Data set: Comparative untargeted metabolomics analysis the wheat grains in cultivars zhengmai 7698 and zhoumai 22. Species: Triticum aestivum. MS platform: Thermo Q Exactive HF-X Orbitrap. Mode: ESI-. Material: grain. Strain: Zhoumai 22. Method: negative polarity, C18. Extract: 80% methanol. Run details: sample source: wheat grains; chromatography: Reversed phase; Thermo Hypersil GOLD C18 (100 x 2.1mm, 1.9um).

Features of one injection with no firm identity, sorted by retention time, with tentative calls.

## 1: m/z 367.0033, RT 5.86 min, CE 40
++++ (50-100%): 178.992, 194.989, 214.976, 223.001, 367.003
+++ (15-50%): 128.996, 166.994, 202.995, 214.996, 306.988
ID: Likely metal adduct ion. The spectrum may be mixed.

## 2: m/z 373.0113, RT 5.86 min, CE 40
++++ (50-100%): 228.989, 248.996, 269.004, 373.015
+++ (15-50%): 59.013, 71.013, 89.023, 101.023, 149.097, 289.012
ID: No annotation. The spectrum may be mixed.

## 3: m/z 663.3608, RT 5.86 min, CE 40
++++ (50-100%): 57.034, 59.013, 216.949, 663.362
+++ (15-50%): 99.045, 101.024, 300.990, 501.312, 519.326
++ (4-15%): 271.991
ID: No annotation.

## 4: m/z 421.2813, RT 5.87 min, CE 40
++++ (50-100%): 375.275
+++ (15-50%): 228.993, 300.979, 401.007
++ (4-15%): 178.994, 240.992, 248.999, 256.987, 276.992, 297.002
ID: Best ion formula, uncertain: C21H41O8-. Another ion of the same compound would help confirm this.

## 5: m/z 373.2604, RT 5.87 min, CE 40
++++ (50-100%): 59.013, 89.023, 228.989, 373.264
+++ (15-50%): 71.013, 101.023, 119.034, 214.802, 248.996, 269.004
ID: No confident match or formula. The spectrum may be mixed.

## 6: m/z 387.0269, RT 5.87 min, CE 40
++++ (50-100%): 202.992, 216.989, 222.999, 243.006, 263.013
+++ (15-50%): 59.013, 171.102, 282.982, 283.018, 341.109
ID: Likely metal adduct ion. The spectrum may be mixed.

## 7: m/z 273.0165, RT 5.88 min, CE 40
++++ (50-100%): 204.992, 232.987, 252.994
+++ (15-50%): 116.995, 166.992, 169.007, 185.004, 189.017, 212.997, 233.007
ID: No confident match or formula. The spectrum may be mixed.

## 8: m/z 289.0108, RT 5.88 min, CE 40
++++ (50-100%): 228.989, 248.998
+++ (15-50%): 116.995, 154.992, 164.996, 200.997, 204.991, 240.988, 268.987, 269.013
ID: Mass differences fit C2H4O2 to 228.989. The spectrum may be mixed.

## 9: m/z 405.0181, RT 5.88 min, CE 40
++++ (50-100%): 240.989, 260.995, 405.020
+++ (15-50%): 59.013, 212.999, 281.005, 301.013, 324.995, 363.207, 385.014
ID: Unassigned. The spectrum may be mixed.

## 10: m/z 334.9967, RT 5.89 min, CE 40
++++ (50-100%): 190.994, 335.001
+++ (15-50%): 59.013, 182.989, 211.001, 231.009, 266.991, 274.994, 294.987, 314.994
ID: Unassigned. The spectrum may be mixed.

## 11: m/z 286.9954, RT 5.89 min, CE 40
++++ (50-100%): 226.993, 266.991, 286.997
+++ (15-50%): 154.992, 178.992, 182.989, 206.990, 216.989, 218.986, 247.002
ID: No annotation. The spectrum may be mixed.

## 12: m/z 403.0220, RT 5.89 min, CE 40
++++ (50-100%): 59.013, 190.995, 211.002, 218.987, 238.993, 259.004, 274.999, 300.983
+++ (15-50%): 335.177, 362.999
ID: No confident match or formula. The spectrum may be mixed.

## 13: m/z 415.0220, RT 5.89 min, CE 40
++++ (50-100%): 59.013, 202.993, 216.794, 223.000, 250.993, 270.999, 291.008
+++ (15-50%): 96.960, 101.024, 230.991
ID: Ranked ion formulas (unconfirmed): C11H16N2O11PS- (score 0.25, explains 79%); C16H10F3N2O6S- (score 0.13, explains 79%). The spectrum may be mixed.

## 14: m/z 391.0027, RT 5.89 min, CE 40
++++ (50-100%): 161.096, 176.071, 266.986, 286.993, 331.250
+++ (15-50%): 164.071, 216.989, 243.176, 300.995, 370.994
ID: Mass differences fit HF to 370.994. The spectrum may be mixed.

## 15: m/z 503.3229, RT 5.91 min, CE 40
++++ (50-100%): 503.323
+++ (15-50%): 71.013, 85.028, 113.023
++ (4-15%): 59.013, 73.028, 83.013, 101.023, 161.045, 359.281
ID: No annotation.

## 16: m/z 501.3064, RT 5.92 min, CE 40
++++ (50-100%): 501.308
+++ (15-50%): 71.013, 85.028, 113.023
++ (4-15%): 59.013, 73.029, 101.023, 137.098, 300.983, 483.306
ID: No annotation. The spectrum may be mixed.

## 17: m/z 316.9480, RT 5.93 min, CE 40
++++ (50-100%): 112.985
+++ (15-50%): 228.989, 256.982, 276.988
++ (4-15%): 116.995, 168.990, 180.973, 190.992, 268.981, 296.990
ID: Likely salt cluster ion: C5HO6F6Na2-. The spectrum may be mixed.

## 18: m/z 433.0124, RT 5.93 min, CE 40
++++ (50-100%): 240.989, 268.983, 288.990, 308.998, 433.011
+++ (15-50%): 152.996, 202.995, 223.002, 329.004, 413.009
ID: Not annotated. The spectrum may be mixed.

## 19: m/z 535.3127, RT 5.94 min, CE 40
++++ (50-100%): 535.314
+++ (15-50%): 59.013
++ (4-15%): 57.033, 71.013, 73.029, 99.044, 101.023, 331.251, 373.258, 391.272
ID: Mass differences fit C6H10O5 to 373.258.

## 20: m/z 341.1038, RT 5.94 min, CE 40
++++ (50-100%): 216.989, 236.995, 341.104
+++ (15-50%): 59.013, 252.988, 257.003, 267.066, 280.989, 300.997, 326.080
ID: No annotation. The spectrum may be mixed.

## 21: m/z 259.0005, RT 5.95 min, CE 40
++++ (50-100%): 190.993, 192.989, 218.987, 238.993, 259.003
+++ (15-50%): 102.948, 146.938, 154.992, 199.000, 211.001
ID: Mass differences fit HF to 238.993.

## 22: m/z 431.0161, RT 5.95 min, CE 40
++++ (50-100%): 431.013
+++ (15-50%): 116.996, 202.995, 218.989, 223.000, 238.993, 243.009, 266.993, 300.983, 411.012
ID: No confident match or formula. The spectrum may be mixed.

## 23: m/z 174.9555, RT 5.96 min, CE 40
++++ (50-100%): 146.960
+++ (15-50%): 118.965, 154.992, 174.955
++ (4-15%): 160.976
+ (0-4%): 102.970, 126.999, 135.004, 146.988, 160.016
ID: Likely inorganic or metal-containing ion. A better scan would help confirm this.

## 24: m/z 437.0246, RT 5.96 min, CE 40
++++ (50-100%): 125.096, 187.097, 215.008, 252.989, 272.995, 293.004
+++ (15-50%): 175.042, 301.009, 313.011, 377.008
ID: Not annotated. The spectrum may be mixed.

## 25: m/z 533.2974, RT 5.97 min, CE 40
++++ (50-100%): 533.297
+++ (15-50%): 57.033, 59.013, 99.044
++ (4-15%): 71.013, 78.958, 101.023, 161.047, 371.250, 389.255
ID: No annotation.

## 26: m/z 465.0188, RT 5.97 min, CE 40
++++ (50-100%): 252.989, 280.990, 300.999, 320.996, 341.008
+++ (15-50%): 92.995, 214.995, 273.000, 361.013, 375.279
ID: No confident match or formula. The spectrum may be mixed.

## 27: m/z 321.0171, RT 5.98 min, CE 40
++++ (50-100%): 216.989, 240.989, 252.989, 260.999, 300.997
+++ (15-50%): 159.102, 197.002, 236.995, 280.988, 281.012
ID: Not annotated. The spectrum may be mixed.

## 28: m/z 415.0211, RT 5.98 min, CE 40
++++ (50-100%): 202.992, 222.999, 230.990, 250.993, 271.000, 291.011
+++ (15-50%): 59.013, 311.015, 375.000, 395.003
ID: Not annotated. The spectrum may be mixed.

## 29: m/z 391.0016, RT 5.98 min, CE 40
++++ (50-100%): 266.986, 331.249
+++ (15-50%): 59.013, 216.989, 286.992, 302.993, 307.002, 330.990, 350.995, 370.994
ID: No annotation. The spectrum may be mixed.

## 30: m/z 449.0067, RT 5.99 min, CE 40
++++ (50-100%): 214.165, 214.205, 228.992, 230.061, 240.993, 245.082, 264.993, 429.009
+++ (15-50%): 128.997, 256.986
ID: Unknown. The spectrum may be mixed.

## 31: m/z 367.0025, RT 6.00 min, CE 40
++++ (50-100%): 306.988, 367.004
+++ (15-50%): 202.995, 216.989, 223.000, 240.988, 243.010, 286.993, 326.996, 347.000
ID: Likely metal adduct ion. The spectrum may be mixed.

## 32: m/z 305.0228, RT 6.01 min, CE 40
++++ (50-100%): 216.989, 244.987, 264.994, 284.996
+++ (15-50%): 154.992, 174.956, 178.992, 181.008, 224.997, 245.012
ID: Best ion formula, uncertain: C15H10ClO5-. Another ion of the same compound would help confirm this. The spectrum may be mixed.

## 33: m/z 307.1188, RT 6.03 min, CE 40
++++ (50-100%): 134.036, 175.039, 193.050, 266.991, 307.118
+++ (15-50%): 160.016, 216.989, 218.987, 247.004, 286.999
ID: The ion is C16H19O6-. The spectrum may be mixed.

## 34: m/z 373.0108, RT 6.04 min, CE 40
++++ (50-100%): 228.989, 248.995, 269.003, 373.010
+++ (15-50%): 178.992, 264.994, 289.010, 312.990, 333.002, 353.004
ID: No annotation. The spectrum may be mixed.
